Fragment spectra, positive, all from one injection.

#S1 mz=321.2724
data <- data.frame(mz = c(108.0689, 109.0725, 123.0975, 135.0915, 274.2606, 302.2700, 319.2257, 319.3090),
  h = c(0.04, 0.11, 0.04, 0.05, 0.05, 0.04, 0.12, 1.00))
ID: Best ion formula, uncertain: C19H38NaO2+. This ion alone may not settle the call. Some main peaks are unassigned, so the spectrum may be mixed. Observed at 8.7 min.

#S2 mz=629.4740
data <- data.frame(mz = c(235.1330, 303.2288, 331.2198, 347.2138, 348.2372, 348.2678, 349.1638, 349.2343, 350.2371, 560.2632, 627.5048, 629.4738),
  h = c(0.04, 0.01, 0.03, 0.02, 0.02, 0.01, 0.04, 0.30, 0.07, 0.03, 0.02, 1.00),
  ann = c("C14H19O3+", NA, "C19H32NaO3+", NA, NA, NA, "C17H26NaO6+", NA, NA, NA, NA, "C37H66NaO6+ (precursor)"))
ID: Best ion formula, uncertain: C37H66NaO6+. This ion alone may not settle the call. Observed at 8.8 min.

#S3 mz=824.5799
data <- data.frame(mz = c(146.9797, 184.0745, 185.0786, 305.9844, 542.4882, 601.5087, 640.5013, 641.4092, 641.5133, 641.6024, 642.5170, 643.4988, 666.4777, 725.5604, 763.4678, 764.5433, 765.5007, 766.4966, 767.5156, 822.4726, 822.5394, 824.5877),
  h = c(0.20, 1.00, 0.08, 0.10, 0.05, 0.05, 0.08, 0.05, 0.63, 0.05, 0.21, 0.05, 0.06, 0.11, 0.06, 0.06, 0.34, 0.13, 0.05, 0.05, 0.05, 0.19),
  ann = c(NA, NA, NA, NA, NA, NA, NA, NA, NA, NA, NA, NA, NA, NA, NA, NA, "C41H75NaO9P+ (loss of C3H9N)", "C40H74NNaO9P+ (loss of C4H10)", "C41H77NaO9P+ (loss of C3H7N)", NA, NA, NA))
ID: Best ion formula, uncertain: C44H84NNaO9P+. Observed at 8.9 min.

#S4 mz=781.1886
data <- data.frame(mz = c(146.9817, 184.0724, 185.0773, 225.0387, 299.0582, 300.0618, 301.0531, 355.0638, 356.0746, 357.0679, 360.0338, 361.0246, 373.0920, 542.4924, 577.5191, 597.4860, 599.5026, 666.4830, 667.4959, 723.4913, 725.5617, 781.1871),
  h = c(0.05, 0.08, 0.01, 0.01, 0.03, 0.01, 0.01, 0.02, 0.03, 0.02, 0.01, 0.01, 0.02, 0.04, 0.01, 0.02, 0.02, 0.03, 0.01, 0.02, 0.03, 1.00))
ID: Reads as siloxane background ion. A better scan would help confirm this. Observed at 9.0 min.

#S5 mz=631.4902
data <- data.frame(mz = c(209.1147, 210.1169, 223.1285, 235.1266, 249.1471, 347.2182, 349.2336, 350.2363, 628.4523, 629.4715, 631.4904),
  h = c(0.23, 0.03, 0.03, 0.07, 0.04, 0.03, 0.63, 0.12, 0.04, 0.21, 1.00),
  ann = c(NA, NA, "C11H20NaO3+", NA, NA, NA, NA, NA, NA, NA, "C37H68NaO6+ (precursor)"))
ID: Likely formula C37H68O6 ([M+Na]+, ion C37H68NaO6+). Observed at 9.0 min.

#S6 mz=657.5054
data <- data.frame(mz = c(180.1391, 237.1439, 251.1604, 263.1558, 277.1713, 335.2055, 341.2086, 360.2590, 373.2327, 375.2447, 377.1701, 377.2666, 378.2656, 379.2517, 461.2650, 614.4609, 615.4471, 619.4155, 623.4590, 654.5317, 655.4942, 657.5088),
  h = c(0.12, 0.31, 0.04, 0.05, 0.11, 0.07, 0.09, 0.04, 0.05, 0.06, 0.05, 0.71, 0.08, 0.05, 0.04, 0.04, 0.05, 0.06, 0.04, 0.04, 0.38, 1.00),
  ann = c(NA, "C12H22NaO3+", "C13H24NaO3+", NA, NA, NA, NA, NA, "C21H34NaO4+", NA, NA, NA, NA, NA, NA, NA, NA, NA, NA, NA, NA, "C39H70NaO6+ (precursor)"))
ID: Best ion formula, uncertain: C39H70NaO6+. Observed at 9.0 min.

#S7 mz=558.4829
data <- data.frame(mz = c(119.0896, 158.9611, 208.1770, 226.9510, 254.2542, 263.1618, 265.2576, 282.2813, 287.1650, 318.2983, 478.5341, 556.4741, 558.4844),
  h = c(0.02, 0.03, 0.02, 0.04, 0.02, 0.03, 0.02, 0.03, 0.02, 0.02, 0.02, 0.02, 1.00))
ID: Best ion formula, uncertain: C36H64NO3+. A better scan would help confirm this. Observed at 9.0 min.

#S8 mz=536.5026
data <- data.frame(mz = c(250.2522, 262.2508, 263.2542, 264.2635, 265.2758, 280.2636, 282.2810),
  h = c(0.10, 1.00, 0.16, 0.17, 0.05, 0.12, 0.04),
  ann = c("C17H32N+", "C18H32N+", NA, NA, NA, "C18H34NO+", "C18H36NO+"))
ID: Tentatively the lipid Cer 34:2;O2 (C34H65NO3, [M+H]+). Observed at 9.0 min.

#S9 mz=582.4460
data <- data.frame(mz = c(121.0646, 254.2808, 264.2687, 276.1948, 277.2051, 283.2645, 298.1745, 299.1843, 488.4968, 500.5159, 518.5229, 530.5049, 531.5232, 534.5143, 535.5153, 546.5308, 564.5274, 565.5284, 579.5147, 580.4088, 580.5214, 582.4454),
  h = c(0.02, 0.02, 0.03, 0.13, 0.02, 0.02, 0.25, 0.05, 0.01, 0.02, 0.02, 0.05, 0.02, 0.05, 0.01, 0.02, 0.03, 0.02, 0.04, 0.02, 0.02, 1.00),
  ann = c("C8H9O+", "C17H36N+", "C18H34N+", NA, NA, "C18H35O2+", "C17H25NNaO2+", NA, NA, NA, NA, NA, NA, NA, NA, NA, NA, NA, NA, NA, NA, "C35H61NNaO4+ (precursor)"))
ID: Likely formula C35H61NO4 ([M+Na]+, ion C35H61NNaO4+). A better scan would help confirm this. Observed at 9.1 min.

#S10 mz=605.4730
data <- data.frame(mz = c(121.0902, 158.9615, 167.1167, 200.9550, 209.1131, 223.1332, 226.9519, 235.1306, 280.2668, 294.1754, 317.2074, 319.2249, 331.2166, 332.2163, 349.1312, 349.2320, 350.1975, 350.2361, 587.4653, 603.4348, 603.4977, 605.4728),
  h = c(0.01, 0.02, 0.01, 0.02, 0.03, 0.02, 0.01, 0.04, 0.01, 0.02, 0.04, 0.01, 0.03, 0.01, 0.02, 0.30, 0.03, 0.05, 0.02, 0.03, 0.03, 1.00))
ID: Best ion formula, uncertain: C37H65O6+. A better scan would help confirm this. Observed at 9.1 min.

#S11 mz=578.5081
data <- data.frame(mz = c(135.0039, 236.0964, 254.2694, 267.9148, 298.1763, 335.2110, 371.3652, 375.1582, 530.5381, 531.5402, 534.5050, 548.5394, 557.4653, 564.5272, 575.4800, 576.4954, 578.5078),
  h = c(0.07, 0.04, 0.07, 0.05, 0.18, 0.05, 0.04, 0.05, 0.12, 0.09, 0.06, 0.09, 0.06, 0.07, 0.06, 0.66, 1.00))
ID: Ion formula C34H69NNaO4+; adduct and structure open. This ion alone may not settle the call. Observed at 9.1 min.

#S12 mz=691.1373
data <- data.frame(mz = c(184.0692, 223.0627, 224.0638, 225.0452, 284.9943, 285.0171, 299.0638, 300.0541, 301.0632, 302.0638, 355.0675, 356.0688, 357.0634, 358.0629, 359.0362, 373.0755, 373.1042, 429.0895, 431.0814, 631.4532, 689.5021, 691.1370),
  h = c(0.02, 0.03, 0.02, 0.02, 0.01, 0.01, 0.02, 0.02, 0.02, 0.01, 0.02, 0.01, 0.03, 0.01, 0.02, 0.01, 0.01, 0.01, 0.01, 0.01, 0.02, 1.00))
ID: Reads as inorganic or metal-containing ion. A better scan would help confirm this. Observed at 9.2 min.

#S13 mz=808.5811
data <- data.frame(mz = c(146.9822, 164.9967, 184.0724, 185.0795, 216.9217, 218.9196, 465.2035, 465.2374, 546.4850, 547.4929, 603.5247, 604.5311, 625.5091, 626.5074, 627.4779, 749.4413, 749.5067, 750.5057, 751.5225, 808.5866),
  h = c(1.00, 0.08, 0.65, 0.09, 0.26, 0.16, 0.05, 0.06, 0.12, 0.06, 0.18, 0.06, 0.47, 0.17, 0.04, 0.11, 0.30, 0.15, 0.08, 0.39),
  ann = c("C4H4O4P+", NA, "C5H15NO4P+", "C9H13O4+", NA, NA, NA, "C25H38O6P+", "C35H64NO3+", NA, NA, "C38H70NO4+", NA, NA, NA, NA, "C43H74O8P+ (loss of C3H9N)", "C42H73NO8P+ (loss of C4H10)", "C43H76O8P+ (loss of C3H7N)", "C46H83NO8P+ (precursor)"))
ID: Likely the lipid PC 38:5 (C46H82NO8P, [M+H]+). Observed at 9.2 min.

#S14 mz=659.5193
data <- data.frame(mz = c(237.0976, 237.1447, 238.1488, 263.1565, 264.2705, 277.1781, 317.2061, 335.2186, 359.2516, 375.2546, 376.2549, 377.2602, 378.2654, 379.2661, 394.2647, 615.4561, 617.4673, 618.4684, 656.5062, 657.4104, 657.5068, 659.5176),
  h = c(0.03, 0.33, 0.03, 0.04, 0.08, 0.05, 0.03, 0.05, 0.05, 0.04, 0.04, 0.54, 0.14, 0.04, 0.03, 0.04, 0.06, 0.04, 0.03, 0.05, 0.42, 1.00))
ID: Best ion formula, uncertain: C39H72NaO6+. A better scan would help confirm this. Observed at 9.3 min.

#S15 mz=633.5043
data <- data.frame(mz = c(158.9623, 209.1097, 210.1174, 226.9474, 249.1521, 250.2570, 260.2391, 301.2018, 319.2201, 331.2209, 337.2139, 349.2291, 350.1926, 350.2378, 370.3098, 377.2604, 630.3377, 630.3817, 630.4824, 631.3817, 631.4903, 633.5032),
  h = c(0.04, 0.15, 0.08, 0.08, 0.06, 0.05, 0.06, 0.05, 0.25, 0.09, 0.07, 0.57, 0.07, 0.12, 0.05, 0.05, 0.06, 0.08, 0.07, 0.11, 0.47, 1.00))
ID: Best ion formula, uncertain: C37H70NaO6+. A better scan would help confirm this. Observed at 9.3 min.

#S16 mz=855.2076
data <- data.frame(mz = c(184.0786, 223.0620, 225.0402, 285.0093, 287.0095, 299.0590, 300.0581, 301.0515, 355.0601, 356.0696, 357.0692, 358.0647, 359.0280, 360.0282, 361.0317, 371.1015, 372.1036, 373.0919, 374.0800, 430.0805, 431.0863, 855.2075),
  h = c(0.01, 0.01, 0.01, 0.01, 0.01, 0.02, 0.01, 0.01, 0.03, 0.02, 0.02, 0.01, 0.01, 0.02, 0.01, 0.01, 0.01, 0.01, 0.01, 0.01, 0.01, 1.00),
  ann = c(NA, NA, "C10H9O6+", "C7H9O12+", NA, NA, NA, NA, NA, NA, NA, NA, NA, NA, NA, NA, NA, NA, NA, NA, NA, "C42H40NaO18+ (precursor)"))
ID: Best ion formula, uncertain: C42H40NaO18+. A better scan would help confirm this. Observed at 9.4 min.

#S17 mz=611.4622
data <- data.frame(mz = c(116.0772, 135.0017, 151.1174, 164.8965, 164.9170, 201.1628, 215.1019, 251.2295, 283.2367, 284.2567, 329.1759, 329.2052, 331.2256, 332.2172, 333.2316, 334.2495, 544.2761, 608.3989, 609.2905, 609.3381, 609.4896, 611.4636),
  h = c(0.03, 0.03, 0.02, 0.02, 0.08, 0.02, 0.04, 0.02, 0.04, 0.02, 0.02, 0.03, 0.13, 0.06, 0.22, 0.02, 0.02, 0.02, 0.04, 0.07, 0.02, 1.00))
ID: Best ion formula, uncertain: C39H63O5+. A better scan would help confirm this. Observed at 9.5 min.

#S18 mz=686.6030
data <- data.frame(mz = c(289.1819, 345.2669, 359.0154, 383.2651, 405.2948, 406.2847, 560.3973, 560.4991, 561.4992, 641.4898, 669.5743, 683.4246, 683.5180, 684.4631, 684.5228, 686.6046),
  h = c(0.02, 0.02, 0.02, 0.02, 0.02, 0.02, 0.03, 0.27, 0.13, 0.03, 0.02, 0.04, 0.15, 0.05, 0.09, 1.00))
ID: Reads as inorganic or metal-containing ion. Observed at 9.5 min.

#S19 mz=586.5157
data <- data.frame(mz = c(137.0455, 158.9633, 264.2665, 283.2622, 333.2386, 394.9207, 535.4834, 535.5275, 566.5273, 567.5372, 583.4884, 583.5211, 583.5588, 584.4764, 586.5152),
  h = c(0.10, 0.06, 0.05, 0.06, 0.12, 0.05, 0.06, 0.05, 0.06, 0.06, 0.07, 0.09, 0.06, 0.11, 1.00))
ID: Best ion formula, uncertain: C38H68NO3+. A better scan would help confirm this. Observed at 9.5 min.

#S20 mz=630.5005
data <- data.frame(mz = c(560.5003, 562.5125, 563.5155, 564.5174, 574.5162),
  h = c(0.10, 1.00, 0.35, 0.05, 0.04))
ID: Reads as inorganic or metal-containing ion. Observed at 9.6 min.

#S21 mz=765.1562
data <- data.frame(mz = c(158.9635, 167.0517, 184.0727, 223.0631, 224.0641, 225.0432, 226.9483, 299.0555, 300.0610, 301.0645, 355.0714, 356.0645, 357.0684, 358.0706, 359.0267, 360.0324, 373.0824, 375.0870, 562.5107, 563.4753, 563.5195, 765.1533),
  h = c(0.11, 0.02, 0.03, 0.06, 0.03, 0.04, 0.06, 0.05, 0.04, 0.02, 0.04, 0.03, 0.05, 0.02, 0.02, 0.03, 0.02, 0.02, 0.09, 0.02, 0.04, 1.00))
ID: Reads as siloxane background ion. A better scan would help confirm this. Observed at 9.6 min.

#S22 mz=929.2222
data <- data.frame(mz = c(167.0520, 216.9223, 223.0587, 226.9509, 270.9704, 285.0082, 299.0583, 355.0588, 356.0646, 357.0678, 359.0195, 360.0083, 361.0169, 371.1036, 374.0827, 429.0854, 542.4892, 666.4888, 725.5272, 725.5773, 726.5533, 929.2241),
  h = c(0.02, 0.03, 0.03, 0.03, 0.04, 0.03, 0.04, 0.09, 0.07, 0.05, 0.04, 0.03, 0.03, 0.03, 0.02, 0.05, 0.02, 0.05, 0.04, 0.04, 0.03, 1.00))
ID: Reads as siloxane background ion. A better scan would help confirm this. Observed at 9.8 min.

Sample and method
Source given for the study: animalia
Acquired on: maXis
Preparation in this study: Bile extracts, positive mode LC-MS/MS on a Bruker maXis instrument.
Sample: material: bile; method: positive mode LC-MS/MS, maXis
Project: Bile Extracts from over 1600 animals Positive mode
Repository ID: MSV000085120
